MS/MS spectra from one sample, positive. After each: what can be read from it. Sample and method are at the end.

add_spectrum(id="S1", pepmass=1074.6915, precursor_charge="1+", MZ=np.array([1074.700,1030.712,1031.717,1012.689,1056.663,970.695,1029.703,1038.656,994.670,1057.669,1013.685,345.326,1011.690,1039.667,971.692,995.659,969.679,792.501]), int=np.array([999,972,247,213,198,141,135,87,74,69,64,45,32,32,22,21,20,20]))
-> Best ion formula, uncertain: C55H98N3O17+. What was isolated is the M+2 isotope of that ion. RT = 6.1 min

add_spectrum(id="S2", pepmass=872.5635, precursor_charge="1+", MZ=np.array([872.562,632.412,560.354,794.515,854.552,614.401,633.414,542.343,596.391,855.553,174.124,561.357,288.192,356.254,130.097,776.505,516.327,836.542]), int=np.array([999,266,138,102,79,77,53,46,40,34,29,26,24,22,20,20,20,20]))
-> Losses from the precursor: H2O to 854.552, C6H6 to 794.515. No confident formula. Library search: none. RT = 6.0 min

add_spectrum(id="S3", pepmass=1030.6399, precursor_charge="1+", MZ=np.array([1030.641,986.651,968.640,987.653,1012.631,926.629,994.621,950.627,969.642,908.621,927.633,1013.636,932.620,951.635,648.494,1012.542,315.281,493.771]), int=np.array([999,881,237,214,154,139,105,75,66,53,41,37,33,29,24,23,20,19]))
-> Losses from the precursor: H2O to 1012.631, 2 H2O to 994.621, CO2 to 986.651. No confident formula. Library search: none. RT = 5.4 min

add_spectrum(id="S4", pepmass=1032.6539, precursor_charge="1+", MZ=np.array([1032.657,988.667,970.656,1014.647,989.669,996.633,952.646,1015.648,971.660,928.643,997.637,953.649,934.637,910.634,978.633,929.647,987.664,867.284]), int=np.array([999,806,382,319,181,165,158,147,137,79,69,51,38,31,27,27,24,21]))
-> Losses from the precursor: H2O to 1014.647, 2 H2O to 996.633, CO2 to 988.667. No confident formula. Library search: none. RT = 6.2 min

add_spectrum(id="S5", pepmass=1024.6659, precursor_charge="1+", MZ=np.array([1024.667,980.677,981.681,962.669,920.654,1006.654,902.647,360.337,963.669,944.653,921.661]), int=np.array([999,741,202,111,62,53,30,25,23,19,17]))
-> C54H94N3O15+; most likely C54H93N3O15 as [M+H]+. No structure assigned. RT = 6.1 min.
Annotated peaks: 920.654: C51H90N3O11+ loss of C3H4O4 | 962.669: C53H92N3O12+ loss of CH2O3 | 980.677: C53H94N3O13+ loss of CO2 | 1006.654: C54H92N3O14+ loss of H2O | 1024.667: C54H94N3O15+ (precursor)

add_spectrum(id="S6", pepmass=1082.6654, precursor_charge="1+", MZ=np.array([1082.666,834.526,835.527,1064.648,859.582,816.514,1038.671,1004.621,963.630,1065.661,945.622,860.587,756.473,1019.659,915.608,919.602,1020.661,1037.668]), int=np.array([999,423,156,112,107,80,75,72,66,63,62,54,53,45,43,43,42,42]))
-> Tentatively Niphithricin A, Copiamycin, CNC(=N)NCCCC=CCCCC(C)CC(C)C1OC(=O)C=CC(C)C(O)CC(O)C(C)C(O)CCC(C)C(O)CC2(O)OC(CC(OC(=O)CC(=O)O)CC(O)CC(O)C(C)C(O)C=CC1C)CC(O)C2O or a related isomer (C54H95N3O17, [M+Na]+). What was isolated is the M+2 isotope of that ion. RT = 5.7 min

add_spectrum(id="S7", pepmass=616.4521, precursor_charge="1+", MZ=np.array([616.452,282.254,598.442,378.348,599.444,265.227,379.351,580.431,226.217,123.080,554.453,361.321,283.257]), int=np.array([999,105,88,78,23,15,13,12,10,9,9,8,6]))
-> Losses from the precursor: H2O to 598.442, 2 H2O to 580.431. Ranked ion formulas (unconfirmed): C32H62N3O8+ (score 0.80, explains 81%). Top candidate: [M+H]+ of C32H61N3O8. If C32H62N3O8+: fragment formulas: 598.442 C32H60N3O7+, 580.431 C32H58N3O6+, 554.453 C31H60N3O5+, 378.348 C23H44N3O+, 361.321 C23H41N2O+, 282.254 C16H32N3O+, 265.227 C16H29N2O+, 226.217 C14H28NO+, 123.080 C8H11O+. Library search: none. RT = 4.9 min

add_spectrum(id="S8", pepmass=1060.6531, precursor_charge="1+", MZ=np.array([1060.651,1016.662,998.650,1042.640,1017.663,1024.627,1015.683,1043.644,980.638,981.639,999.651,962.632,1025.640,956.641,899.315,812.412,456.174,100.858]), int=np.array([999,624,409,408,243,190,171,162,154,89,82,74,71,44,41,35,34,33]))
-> Losses from the precursor: H2O to 1042.640, CO2 to 1016.662. No confident formula. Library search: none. RT = 5.5 min

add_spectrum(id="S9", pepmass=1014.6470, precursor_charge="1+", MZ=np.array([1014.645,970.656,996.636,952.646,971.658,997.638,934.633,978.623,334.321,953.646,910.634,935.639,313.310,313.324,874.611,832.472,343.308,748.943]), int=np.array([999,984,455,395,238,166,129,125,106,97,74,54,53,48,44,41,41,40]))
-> Losses from the precursor: H2O to 996.636, 2 H2O to 978.623, CO2 to 970.656. No confident formula. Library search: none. RT = 6.1 min

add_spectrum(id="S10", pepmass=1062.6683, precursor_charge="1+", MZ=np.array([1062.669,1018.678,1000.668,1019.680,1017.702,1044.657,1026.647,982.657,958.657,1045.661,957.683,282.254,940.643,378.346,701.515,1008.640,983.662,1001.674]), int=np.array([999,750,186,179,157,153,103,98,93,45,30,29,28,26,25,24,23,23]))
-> Best ion formula, uncertain: C53H96N3O18+. Another ion of the same compound would help confirm this. RT = 5.2 min.
Annotated peaks: 958.657: C50H92N3O14+ loss of C3H4O4 | 982.657: C52H92N3O14+ loss of CH4O4 | 1000.668: C52H94N3O15+ loss of CH2O3 | 1018.678: C52H96N3O16+ loss of CO2 | 1026.647: C53H92N3O16+ loss of 2 H2O | 1044.657: C53H94N3O17+ loss of H2O | 1062.669: C53H96N3O18+ (precursor)

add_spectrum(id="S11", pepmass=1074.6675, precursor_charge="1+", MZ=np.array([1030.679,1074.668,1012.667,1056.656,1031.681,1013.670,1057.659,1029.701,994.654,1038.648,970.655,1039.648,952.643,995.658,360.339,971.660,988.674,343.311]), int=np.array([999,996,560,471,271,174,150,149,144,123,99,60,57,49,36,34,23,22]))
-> Best ion formula, uncertain: C54H96N3O18+. RT = 6.3 min.
Annotated peaks: 952.643: C51H90N3O13+ loss of C3H6O5 | 970.655: C51H92N3O14+ loss of C3H4O4 | 994.654: C53H92N3O14+ loss of CH4O4 | 1012.667: C53H94N3O15+ loss of CH2O3 | 1030.679: C53H96N3O16+ loss of CO2 | 1038.648: C54H92N3O16+ loss of 2 H2O | 1056.656: C54H94N3O17+ loss of H2O | 1074.668: C54H96N3O18+ (precursor)

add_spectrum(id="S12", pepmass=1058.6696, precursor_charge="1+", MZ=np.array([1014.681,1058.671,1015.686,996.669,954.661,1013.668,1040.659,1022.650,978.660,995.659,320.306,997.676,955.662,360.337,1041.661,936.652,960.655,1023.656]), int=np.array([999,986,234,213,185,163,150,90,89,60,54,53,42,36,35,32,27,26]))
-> Likely Niphithricin A, Copiamycin, CNC(=N)NCCCC=CCCCC(C)CC(C)C1OC(=O)C=CC(C)C(O)CC(O)C(C)C(O)CCC(C)C(O)CC2(O)OC(CC(OC(=O)CC(=O)O)CC(O)CC(O)C(C)C(O)C=CC1C)CC(O)C2O or a close isomer (C54H95N3O17, [M+H]+). RT = 5.6 min.
Chance of each structure for C54H95N3O17 [M+H]+: Niphithricin A, Copiamycin, CNC(=N)NCCCC=CCCCC(C)CC(C)C1OC(=O)C=CC(C)C(O)CC(O)C(C)C(O)CCC(C)C(O)CC2(O)OC(CC(OC(=O)CC(=O)O)CC(O)CC(O)C(C)C(O)C=CC1C)CC(O)C2O, p=36% | not listed, p=64%
Annotated peaks: 320.306: C20H38N3+ | 954.661: C51H92N3O13+ loss of C3H4O4 | 978.660: C53H92N3O13+ loss of CH4O4 | 996.669: C53H94N3O14+ loss of CH2O3 | 1014.681: C53H96N3O15+ loss of CO2 | 1022.650: C54H92N3O15+ loss of 2 H2O | 1040.659: C54H94N3O16+ loss of H2O | 1058.671: C54H96N3O17+ (precursor)

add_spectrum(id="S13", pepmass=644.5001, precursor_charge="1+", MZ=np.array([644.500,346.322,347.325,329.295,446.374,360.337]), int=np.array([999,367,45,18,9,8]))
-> Ranked ion formulas (unconfirmed): C38H66N3O5+ (score 0.31, explains 100%). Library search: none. RT = 5.8 min

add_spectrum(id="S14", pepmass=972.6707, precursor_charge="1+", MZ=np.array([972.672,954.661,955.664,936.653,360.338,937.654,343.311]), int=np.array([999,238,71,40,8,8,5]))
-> C51H94N3O14+; most likely C51H93N3O14 as [M+H]+. No structure assigned. RT = 5.7 min.
Chance of each structure for C51H93N3O14 [M+H]+: CNC(=N)NCCCC=CCCCC(C)CC(C)C1OC(=O)C=CC(C)C(O)CC(O)C(C)C(O)CCC(C)C(O)CC2(O)OC(CC(O)CC(O)CC(O)C(C)C(O)C=CC1C)CC(O)C2O, p=11% | not listed, p=89%
Annotated peaks: 936.653: C51H90N3O12+ loss of 2 H2O | 954.661: C51H92N3O13+ loss of H2O | 972.672: C51H94N3O14+ (precursor)

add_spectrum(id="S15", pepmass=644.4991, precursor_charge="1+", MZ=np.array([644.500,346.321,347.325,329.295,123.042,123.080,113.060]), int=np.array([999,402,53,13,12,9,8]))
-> Ranked ion formulas (unconfirmed): C38H66N3O5+ (score 0.15, explains 93%). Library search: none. RT = 6.4 min

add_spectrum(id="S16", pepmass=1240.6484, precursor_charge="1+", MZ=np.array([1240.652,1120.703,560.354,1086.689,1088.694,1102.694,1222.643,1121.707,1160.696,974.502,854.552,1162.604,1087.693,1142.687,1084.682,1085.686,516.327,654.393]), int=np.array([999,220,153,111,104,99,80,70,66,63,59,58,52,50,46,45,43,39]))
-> Losses from the precursor: C6H6 to 1162.604, SO3 to 1160.696. No confident formula. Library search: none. RT = 5.9 min

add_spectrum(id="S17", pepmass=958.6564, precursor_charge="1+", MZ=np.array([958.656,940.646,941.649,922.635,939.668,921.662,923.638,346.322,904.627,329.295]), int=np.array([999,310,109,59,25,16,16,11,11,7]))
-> Losses from the precursor: H2O to 940.646, 2 H2O to 922.635. No confident formula. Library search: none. RT = 6.3 min

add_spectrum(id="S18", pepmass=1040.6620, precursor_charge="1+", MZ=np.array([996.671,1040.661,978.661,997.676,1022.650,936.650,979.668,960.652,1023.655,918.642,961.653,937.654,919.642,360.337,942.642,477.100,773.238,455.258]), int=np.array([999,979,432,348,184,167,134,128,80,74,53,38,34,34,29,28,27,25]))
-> Best ion formula, uncertain: C52H95N3NaO16+. Another ion of the same compound would help confirm this. RT = 5.7 min.
Annotated peaks: 960.652: C51H91N3NaO12+ loss of CH4O4 | 978.661: C51H93N3NaO13+ loss of CH2O3 | 996.671: C51H95N3NaO14+ loss of CO2 | 1022.650: C52H93N3NaO15+ loss of H2O | 1040.661: C52H95N3NaO16+ (precursor)

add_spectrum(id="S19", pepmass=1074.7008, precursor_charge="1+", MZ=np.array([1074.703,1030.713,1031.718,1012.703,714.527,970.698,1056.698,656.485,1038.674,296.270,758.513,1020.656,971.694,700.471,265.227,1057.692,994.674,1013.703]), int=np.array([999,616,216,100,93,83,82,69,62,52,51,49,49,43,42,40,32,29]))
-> Best ion formula, uncertain: C52H92N13O11+. RT = 5.3 min.
Annotated peaks: 265.227: C16H29N2O+ | 296.270: C17H34N3O+ | 994.674: C47H88N13O10+ loss of C5H4O | 1012.703: C51H90N13O8+ loss of CH2O3 | 1020.656: C48H86N13O11+ loss of C4H6 | 1030.713: C51H92N13O9+ loss of CO2 | 1056.698: C52H90N13O10+ loss of H2O | 1074.703: C52H92N13O11+ (precursor)

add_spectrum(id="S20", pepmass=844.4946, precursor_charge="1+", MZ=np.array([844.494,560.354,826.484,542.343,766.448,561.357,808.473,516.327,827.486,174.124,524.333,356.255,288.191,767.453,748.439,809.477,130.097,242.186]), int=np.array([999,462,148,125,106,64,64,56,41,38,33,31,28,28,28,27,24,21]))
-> Losses from the precursor: H2O to 826.484, 2 H2O to 808.473, C6H6 to 766.448. No confident formula. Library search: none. RT = 4.4 min

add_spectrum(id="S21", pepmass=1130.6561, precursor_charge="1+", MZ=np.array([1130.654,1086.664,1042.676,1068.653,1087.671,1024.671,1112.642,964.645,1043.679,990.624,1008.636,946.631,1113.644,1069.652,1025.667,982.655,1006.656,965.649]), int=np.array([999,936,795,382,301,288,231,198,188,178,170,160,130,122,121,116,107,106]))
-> Losses from the precursor: H2O to 1112.642, CO2 to 1086.664. No confident formula. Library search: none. RT = 6.1 min

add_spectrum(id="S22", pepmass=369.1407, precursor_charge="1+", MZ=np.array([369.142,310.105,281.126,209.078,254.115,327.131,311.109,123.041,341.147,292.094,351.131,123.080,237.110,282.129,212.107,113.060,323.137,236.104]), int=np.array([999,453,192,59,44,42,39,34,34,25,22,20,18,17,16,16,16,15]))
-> C18H22N2NaO5+; most likely C18H22N2O5 as [M+Na]+. No structure assigned. Another ion of the same compound would help confirm this. RT = 4.9 min.
Annotated peaks: 123.041: C5H8NaO2+ | 123.080: C8H11O+ | 209.078: C9H14NaO4+ loss of C9H8N2O | 254.115: C14H17NNaO2+ loss of C4H5NO3 | 281.126: C15H18N2NaO2+ loss of C3H4O3 | 292.094: C16H15NNaO3+ loss of C2H7NO2 | 310.105: C16H17NNaO4+ loss of C2H5NO | 327.131: C16H20N2NaO4+ loss of C2H2O | 341.147: C17H22N2NaO4+ loss of CO | 351.131: C18H20N2NaO4+ loss of H2O | 369.142: C18H22N2NaO5+ (precursor)

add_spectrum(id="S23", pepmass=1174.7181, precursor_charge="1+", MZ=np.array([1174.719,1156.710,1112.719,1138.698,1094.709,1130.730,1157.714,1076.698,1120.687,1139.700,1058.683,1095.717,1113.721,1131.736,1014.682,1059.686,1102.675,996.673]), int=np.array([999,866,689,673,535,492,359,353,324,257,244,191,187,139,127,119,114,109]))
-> Losses from the precursor: H2O to 1156.710, 2 H2O to 1138.698, CO2 to 1130.730, 3 H2O to 1120.687. No confident formula. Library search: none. RT = 6.2 min

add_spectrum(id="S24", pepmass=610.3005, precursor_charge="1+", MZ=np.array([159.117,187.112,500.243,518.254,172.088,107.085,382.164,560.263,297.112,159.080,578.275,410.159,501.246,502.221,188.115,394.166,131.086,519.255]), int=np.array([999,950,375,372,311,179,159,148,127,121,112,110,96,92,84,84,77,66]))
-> Best ion formula, uncertain: C34H44NO9+. RT = 4.3 min.
Annotated peaks: 107.085: C8H11+ | 131.086: C10H11+ | 159.080: C11H11O+ | 159.117: C12H15+ | 172.088: C12H12O+• | 187.112: C13H15O+ | 297.112: C18H17O4+ | 382.164: C22H24NO5+ | 394.166: C23H24NO5+ | 410.159: C23H24NO6+ | 500.243: C31H34NO5+ loss of C3H10O4 | 518.254: C31H36NO6+ loss of C3H8O3 | 560.263: C33H38NO7+ loss of CH6O2 | 578.275: C33H40NO8+ loss of CH4O

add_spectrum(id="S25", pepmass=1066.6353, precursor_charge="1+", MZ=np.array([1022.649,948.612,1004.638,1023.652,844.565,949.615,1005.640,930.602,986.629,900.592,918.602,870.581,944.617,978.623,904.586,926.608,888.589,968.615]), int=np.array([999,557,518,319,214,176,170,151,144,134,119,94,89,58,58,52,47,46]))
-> Tentatively Neocopiamycin A, CC(CCCC=CCCCNC(=N)N)CC(C)C1OC(=O)C=CC(C)C(O)CC(O)C(C)C(O)CCC(C)C(O)CC2(O)OC(CC(OC(=O)CC(=O)O)CC(O)CC(O)C(C)C(O)C=CC1C)CC(O)C2O or a related isomer (C53H93N3O17, [M+Na]+). RT = 6.4 min.
Chance of each structure for C53H93N3O17 [M+Na]+: Neocopiamycin A, CC(CCCC=CCCCNC(=N)N)CC(C)C1OC(=O)C=CC(C)C(O)CC(O)C(C)C(O)CCC(C)C(O)CC2(O)OC(CC(OC(=O)CC(=O)O)CC(O)CC(O)C(C)C(O)C=CC1C)CC(O)C2O, p=26% | not listed, p=74%
Annotated peaks: 904.586: C47H83N3NaO12+ loss of C6H10O5 | 986.629: C52H89N3NaO13+ loss of CH4O4 | 1004.638: C52H91N3NaO14+ loss of CH2O3 | 1022.649: C52H93N3NaO15+ loss of CO2

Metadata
Sample origin: Streptomyces sp.
MS platform: Q Exactive
Run details: extract: methanol; time: 14 days; method: C18 reversed phase, positive mode DDA, Q Exactive; medium: ISP-2 agar; material: culture extract
Project: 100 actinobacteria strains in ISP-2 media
